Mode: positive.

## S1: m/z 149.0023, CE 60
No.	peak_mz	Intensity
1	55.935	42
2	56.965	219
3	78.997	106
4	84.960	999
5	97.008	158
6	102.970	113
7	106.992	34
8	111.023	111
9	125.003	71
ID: Likely calcium adduct ion: CaC5H5N2O+. Confidence 0.70. The spectrum may be mixed. It comes off at 3.0 min.

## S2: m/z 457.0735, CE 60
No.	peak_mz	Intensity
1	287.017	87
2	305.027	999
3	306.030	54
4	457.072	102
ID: Tentative composition C20H18NaO11+. Confidence 0.77. It comes off at 3.1 min.
Annotated peaks: 287.017 = C12H8NaO7+ loss of C8H10O4; 305.027 = C12H10NaO8+ loss of C8H8O3; 457.072 = C20H18NaO11+ precursor

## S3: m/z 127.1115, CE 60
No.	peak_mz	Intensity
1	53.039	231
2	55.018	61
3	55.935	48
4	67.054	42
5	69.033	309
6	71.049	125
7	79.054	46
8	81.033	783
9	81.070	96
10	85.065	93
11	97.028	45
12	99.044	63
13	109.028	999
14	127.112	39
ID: Ion C8H15O+, likely [M+H]+ of C8H14O; structure open. Some main peaks are unassigned, so the spectrum may be mixed. The spectrum may be mixed. It comes off at 3.1 min.

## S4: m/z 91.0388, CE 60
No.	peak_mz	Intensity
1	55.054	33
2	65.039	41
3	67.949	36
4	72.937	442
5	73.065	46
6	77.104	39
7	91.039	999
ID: Ion C3H7O3+, likely [M+H]+ of C3H6O3; structure open. It comes off at 3.0 min.

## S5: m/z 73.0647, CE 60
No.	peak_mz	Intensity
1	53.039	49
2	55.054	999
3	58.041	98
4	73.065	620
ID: Ion C4H9O+, likely [M+H]+ of C4H8O; structure open. Class: Organooxygen compounds. Confidence 0.95. It comes off at 3.1 min.
Structure candidates for C4H8O [M+H]+, most likely first: Butanone, CCC(C)=O: 30%; 2-methylpropanal, CC(C)C=O: 11%; something else: 59%
Annotated peaks: 55.054 = C4H7+ loss of H2O; 73.065 = C4H9O+ precursor

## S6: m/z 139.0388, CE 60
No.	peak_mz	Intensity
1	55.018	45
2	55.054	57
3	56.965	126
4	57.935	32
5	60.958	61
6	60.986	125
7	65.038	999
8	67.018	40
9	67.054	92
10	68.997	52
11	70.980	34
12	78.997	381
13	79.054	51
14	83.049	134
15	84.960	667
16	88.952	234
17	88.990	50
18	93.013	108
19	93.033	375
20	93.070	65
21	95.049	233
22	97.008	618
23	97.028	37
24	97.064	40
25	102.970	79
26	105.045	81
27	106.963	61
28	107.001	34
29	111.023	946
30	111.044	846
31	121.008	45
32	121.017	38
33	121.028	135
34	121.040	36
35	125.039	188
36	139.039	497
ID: Tentative composition C7H7O3+. Some main peaks are unassigned, so the spectrum may be mixed. It comes off at 3.1 min.

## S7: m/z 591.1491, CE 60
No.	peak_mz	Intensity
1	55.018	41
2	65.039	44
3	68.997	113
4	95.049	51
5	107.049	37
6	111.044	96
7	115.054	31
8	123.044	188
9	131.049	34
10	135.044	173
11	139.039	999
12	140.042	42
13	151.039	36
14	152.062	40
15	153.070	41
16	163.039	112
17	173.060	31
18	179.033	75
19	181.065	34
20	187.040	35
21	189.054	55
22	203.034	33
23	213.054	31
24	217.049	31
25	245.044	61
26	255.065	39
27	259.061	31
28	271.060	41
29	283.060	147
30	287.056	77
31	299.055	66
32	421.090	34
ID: Ion C31H27O12+, likely [M+H]+ of C31H26O12; structure open. Confidence 0.89. It comes off at 3.1 min.
Annotated peaks: 55.018 = C3H3O+; 65.039 = C5H5+; 68.997 = C3HO2+; 95.049 = C6H7O+; 111.044 = C6H7O2+; 123.044 = C7H7O2+; 135.044 = C8H7O2+; 139.039 = C7H7O3+; 153.070 = C12H9+; 163.039 = C9H7O3+; 179.033 = C9H7O4+; 189.054 = C11H9O3+; 245.044 = C13H9O5+; 271.060 = C15H11O5+; 283.060 = C16H11O5+; 287.056 = C15H11O6+; 299.055 = C16H11O6+

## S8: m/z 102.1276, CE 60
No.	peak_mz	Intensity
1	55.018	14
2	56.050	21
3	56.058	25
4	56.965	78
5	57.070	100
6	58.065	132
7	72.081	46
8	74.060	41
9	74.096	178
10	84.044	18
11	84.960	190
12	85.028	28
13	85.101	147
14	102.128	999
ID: Ion C6H16N+, likely [M+H]+ of C6H15N; structure open. Class: Organonitrogen compounds. Confidence 0.97. It comes off at 3.1 min.
Structure candidates for C6H15N [M+H]+, most likely first: Triethylamine, CCN(CC)CC: 42%; something else: 58%
Annotated peaks: 57.070 = C4H9+ loss of C2H7N; 58.065 = C3H8N+ loss of C3H8; 72.081 = C4H10N+ loss of C2H6; 74.096 = C4H12N+ loss of C2H4; 85.101 = C6H13+ loss of NH3; 102.128 = C6H16N+ precursor

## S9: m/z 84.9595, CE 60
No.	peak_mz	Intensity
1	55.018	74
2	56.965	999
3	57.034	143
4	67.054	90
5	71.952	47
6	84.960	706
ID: Reads as inorganic or metal-containing ion. Confidence 0.80. It comes off at 3.1 min.

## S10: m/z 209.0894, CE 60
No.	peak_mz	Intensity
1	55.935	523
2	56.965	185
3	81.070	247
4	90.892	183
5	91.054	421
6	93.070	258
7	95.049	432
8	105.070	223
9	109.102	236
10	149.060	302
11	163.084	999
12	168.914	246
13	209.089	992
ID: Losses from the precursor: CH2O2 to 163.084. Fragments with one fitting formula: 95.049 C6H7O+, 81.070 C6H9+. It comes off at 3.2 min.

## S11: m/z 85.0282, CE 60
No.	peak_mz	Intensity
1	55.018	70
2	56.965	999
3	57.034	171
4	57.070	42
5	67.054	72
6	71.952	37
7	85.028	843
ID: Ion C4H5O2+, likely [M+H]+ of C4H4O2; structure open. The spectrum may be mixed. It comes off at 3.0 min.

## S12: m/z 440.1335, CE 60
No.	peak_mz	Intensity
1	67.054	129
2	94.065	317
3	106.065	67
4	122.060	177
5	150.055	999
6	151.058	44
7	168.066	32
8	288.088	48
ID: Fragments with one fitting formula: 122.060 C7H8NO+, 106.065 C7H8N+, 94.065 C6H8N+, 67.054 C5H7+. It comes off at 3.1 min.

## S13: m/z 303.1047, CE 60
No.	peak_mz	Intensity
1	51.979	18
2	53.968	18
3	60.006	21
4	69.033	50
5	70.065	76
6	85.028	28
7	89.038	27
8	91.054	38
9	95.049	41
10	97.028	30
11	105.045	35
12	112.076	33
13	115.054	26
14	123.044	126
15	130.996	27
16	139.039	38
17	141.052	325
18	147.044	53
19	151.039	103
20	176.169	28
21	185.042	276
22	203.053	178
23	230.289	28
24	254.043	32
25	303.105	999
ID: Losses from the precursor: C6H10O5 to 141.052. Fragments with one fitting formula: 139.039 C7H7O3+, 123.044 C7H7O2+, 115.054 C9H7+, 105.045 C6H5N2+, 97.028 C5H5O2+, 95.049 C6H7O+, 91.054 C7H7+, 89.038 C7H5+, 85.028 C4H5O2+, 70.065 C4H8N+, 69.033 C4H5O+. Possible markers: 70.065 (proline immonium). It comes off at 3.0 min.

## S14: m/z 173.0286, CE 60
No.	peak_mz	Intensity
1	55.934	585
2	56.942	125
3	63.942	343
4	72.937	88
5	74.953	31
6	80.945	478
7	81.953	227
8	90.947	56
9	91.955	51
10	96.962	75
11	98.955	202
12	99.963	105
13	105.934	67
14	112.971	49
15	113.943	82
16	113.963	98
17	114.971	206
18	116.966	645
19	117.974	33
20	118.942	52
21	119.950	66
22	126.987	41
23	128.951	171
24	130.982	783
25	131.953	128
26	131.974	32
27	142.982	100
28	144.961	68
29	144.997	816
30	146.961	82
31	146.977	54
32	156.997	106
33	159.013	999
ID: Reads as inorganic or metal-containing ion. Confidence 0.80. It comes off at 3.2 min.

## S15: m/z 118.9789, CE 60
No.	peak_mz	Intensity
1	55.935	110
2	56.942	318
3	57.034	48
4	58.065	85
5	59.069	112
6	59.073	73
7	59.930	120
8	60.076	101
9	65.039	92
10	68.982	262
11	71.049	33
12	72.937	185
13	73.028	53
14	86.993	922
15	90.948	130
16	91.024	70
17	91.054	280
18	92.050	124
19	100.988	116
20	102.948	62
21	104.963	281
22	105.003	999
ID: Losses from the precursor: C2H4 to 90.948, C2H6O to 72.937. It comes off at 3.1 min.

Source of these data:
Organism or sample type: Quercus ilex
Instrument: Thermo Q Exactive Orbitrap
This injection: treatment: control (watered, not inoculated); time: day 12; method: positive mode; material: leaf; chromatography: Reversed phase; ACQUITY UPLC BEH C18 (100 x 2.1mm,1.7um)
Project: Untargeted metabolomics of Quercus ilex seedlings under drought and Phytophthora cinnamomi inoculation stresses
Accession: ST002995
